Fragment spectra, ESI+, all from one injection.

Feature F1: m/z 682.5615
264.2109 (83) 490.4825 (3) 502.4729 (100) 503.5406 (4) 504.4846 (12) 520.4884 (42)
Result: Probably HexCer 34:1;O2, C40H77NO8, as [M+H-H2O]+. A better scan would help confirm this. Confidence 0.75. Eluted at 14.3 min.
Fragment ions: m/z 520.4884 C37H62N+; m/z 502.4729 C34H62O2+•

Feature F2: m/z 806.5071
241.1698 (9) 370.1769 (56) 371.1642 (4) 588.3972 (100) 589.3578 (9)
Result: Ion C48H69N3NaO6+, likely [M+Na]+ of C48H69N3O6; structure open. Class: Benzene and substituted derivatives. A better scan would help confirm this. Confidence 0.75. Eluted at 14.4 min.
Chance of each structure for C48H69N3O6 [M+Na]+: Irganox 3114, CC(C)(C)c1cc(Cn2c(=O)n(Cc3cc(C(C)(C)C)c(O)c(C(C)(C)C)c3)c(=O)n(Cc3cc(C(C)(C)C)c(O)c(C(C)(C)C)c3)c2=O)cc(C(C)(C)C)c1O (0.30); something else (0.70)
Fragment ions: m/z 241.1698 C16H21N2+

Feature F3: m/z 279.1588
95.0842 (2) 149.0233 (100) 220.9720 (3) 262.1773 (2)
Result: Ion C16H23O4+, likely [M+H]+ of C16H22O4; structure open. Class: Benzene and substituted derivatives. Confidence 0.97. Eluted at 14.6 min.
Chance of each structure for C16H22O4 [M+H]+: Dibutyl phthalate, CCCCOC(=O)c1ccccc1C(=O)OCCCC (0.30); Diisobutyl phthalate, CC(C)COC(=O)c1ccccc1C(=O)OCC(C)C (0.11); MEHP, CCCCC(CC)COC(=O)c1ccccc1C(=O)O (0.07); Octyl hydrogen phthalate, CCCCCCCCOC(=O)c1ccccc1C(=O)O (0.05); something else (0.47)
Fragment ions: m/z 149.0233 C8H5O3+

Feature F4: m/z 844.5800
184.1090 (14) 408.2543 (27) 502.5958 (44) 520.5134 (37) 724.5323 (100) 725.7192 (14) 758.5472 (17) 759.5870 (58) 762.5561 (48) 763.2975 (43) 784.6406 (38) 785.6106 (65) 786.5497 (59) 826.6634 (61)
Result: Tentative composition C49H83NO8P+. A better scan would help confirm this. Eluted at 14.6 min.

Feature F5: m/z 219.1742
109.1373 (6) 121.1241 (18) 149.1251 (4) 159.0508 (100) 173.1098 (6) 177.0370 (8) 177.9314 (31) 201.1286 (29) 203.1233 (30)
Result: Tentative composition C15H23O+. A better scan would help confirm this. Much of the strong signal is not assigned to this ion. Eluted at 14.6 min.

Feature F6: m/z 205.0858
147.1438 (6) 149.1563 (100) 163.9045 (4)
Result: Tentative composition C12H13O3+. A better scan would help confirm this. Much of the strong signal is not assigned to this ion. Eluted at 14.7 min.

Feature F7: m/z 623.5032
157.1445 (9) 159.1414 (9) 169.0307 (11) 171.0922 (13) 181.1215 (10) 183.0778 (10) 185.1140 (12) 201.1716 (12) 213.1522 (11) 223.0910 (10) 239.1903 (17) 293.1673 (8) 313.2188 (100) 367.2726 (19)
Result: Composition C41H67O4+; not identified further. A better scan would help confirm this. Eluted at 14.7 min.

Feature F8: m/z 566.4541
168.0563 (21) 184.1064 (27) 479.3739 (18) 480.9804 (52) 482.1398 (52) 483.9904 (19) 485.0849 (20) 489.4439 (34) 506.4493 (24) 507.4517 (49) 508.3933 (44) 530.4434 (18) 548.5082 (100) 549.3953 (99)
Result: Composition C30H65NO6P+; not identified further. A better scan would help confirm this. Eluted at 14.8 min.

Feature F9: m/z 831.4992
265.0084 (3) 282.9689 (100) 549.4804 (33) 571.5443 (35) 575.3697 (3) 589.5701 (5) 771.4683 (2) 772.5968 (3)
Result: A weak lead: PI 32:1, C41H77O13P, [M+Na]+. Confidence 0.52. Eluted at 14.9 min.

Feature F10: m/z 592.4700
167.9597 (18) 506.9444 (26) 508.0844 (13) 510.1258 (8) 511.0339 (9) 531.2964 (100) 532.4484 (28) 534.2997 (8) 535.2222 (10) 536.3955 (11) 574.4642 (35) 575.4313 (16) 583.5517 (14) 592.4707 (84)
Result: Composition C32H67NO6P+; not identified further. A better scan would help confirm this. Eluted at 14.9 min.

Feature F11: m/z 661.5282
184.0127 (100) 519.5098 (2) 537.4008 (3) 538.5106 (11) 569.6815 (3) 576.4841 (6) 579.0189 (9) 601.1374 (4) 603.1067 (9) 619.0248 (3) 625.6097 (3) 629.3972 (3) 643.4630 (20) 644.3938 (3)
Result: Probably SM 31:1;O2, C36H73N2O6P, as [M+H]+. A better scan would help confirm this. Confidence 0.71. Eluted at 15.0 min.

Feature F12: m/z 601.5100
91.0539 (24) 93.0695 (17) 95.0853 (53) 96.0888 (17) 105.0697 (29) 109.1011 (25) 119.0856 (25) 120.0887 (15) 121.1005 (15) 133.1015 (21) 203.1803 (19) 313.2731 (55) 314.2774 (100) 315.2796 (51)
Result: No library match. Formula: undetermined. Low-mass fragments fit 133.1015 C10H13+, 121.1005 C9H13+, 119.0856 C9H11+, 109.1011 C8H13+, 105.0697 C8H9+, 95.0853 C7H11+, 93.0695 C7H9+, 91.0539 C7H7+. Often a marker: 91.0539 (benzyl or tropylium); isomers are possible. Eluted at 15.2 min.

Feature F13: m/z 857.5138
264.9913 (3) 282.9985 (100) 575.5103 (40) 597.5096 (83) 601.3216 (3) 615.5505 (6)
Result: Ion C43H79NaO13P+, likely [M+Na]+ of C43H79O13P; structure open. Class: Glycerophospholipids. A better scan would help confirm this. Confidence 0.79. Eluted at 15.3 min.
Fragment ions: m/z 615.5505 C37H76O4P+; m/z 597.5096 C36H69O6+; m/z 282.9985 C9H9NaO7P+

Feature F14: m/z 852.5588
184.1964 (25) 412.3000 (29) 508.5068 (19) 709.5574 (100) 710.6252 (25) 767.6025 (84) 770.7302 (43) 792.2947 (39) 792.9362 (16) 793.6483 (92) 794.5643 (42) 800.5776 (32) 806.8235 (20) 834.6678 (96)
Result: Tentative composition C43H83NO13P+. This ion alone may not settle the call. Much of the strong signal is not assigned to this ion. Eluted at 15.4 min.

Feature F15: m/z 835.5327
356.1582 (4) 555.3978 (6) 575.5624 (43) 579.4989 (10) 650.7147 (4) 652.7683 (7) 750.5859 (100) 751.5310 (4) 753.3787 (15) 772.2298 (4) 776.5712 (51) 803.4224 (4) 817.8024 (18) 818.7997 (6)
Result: Tentative composition C43H80O13P+. A better scan would help confirm this. Eluted at 15.4 min.

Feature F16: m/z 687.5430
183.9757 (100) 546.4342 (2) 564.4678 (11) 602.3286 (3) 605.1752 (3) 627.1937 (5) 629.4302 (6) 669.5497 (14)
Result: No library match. Ranked ion formulas (unconfirmed): C38H76N2O6P+ (48% of fragment height). Eluted at 15.5 min.

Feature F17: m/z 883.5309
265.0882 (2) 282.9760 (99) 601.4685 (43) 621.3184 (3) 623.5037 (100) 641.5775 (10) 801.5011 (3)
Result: Ion C47H80O13P+, likely [M+H]+ of C47H79O13P; structure open. Confidence 0.81. Eluted at 15.6 min.
Fragment ions: m/z 601.4685 C34H65O8+

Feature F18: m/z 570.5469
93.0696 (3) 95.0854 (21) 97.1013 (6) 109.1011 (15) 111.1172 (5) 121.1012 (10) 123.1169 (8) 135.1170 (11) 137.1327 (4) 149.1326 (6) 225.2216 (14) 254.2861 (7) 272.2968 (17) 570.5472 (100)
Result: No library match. Formula: undetermined. Low-mass fragments fit 149.1326 C11H17+, 137.1327 C10H17+, 135.1170 C10H15+, 123.1169 C9H15+, 121.1012 C9H13+, 111.1172 C8H15+, 109.1011 C8H13+, 97.1013 C7H13+, 95.0854 C7H11+, 93.0696 C7H9+. Eluted at 15.7 min.

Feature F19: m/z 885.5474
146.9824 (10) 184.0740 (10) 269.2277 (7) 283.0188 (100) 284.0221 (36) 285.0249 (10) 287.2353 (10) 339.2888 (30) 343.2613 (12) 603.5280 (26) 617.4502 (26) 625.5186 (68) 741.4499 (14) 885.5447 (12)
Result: Tentative composition C47H82O13P+. This ion alone may not settle the call. Eluted at 15.7 min.

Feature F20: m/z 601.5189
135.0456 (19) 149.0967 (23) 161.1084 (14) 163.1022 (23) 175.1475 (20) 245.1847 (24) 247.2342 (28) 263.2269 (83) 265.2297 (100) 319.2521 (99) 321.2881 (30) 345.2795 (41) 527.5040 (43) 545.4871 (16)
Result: Tentative composition C39H69O4+. A better scan would help confirm this. Eluted at 15.9 min.

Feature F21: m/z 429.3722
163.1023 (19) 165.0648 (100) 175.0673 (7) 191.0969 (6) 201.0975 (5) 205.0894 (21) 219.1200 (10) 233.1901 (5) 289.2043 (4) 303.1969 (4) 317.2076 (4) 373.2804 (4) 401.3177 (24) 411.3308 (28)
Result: Composition C29H49O2+; not identified further. A better scan would help confirm this. Much of the strong signal is not assigned to this ion. Eluted at 15.9 min.

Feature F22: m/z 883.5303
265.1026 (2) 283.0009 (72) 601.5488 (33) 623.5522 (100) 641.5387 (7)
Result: Ion C45H81NaO13P+, likely [M+Na]+ of C45H81O13P; structure open. Class: Glycerophospholipids. A better scan would help confirm this. Confidence 0.89. Eluted at 15.9 min.

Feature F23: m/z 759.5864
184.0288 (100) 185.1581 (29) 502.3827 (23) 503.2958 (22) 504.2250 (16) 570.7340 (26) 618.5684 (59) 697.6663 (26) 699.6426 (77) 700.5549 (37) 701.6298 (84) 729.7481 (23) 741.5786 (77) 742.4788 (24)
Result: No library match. Formula: undetermined. Losses from the precursor: H2O to 741.5786, C2H8NO4P to 618.5684. Eluted at 16.1 min.

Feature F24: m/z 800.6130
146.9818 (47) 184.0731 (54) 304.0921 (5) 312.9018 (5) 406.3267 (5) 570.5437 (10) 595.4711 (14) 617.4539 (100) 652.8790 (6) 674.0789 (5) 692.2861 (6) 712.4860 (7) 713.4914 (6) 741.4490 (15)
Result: Ion C45H87NO8P+, likely [M+H]+ of C45H86NO8P; structure open. Class: Glycerophospholipids. A better scan would help confirm this. Confidence 0.82. Eluted at 16.1 min.
Fragment ions: m/z 617.4539 C34H66O7P+; m/z 595.4711 C32H68O7P+; m/z 570.5437 C35H72NO4+; m/z 184.0731 C5H15NO4P+

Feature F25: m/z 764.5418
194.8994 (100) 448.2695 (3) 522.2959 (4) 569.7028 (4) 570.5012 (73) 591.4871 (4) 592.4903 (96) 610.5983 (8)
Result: Tentative composition C40H79NO10P+. A better scan would help confirm this. Eluted at 16.2 min.

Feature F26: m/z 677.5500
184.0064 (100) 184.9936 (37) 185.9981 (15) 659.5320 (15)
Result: Tentative composition C37H76N2O6P+. The selected precursor is its M+2 isotope peak. Eluted at 16.2 min.

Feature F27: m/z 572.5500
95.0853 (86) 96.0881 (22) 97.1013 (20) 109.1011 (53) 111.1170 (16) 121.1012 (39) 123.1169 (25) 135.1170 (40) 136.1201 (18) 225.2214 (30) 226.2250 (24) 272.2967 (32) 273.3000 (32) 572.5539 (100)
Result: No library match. Formula: undetermined. Low-mass fragments fit 135.1170 C10H15+, 123.1169 C9H15+, 121.1012 C9H13+, 111.1170 C8H15+, 109.1011 C8H13+, 97.1013 C7H13+, 95.0853 C7H11+. Eluted at 16.2 min.

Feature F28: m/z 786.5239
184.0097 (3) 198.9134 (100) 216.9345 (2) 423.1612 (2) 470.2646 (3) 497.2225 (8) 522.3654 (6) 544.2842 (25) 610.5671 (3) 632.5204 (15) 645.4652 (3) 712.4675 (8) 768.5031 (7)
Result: Tentative composition C40H78NNaO10P+. This ion alone may not settle the call. Eluted at 16.2 min.

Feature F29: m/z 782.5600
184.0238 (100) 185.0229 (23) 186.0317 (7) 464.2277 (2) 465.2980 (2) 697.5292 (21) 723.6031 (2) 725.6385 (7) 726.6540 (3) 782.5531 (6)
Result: Tentative composition C44H79NO8P+. The selected precursor is its M+2 isotope peak. Confidence 0.63. Eluted at 16.3 min.

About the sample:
Mass spectrometer: LTQ Velos ETD
Study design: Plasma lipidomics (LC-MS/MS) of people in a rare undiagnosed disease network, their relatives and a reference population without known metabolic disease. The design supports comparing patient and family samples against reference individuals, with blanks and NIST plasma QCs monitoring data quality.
Method: LC-MS/MS lipidomics positive mode
Run type: pooled QC
Data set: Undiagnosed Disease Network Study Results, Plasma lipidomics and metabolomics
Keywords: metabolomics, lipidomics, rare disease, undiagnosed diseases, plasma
